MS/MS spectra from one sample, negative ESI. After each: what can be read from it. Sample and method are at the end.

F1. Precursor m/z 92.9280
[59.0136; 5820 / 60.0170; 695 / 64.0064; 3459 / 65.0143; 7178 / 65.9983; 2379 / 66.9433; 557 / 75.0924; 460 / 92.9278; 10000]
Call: No formula scored well. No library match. RT 5.9 min. Energy setting: 35.

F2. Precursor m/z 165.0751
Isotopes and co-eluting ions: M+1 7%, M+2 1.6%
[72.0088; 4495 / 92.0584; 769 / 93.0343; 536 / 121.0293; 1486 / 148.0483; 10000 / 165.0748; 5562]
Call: Composition C9H10NO2-; not identified further. What was isolated is the M+1 isotope of that ion. RT 5.9 min. Energy setting: 35.

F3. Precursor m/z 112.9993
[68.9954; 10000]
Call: Best ion formula, uncertain: C3HN2O3-. This scan alone may not settle the call. Much of the strong signal is not assigned to this ion. The spectrum may be mixed. RT 5.9 min. Energy setting: 35.

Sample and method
Source: Homo sapiens
MS platform: Thermo Orbitrap Fusion Lumos Tribrid
Study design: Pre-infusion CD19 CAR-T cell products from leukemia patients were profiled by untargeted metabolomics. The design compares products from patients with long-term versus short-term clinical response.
Run details: method: HILIC negative mode; material: pre-infusion CD19 CAR-T cells; clinical group: leukemia; sample source: CAR-T cells; outcome: Short term responders
Dataset: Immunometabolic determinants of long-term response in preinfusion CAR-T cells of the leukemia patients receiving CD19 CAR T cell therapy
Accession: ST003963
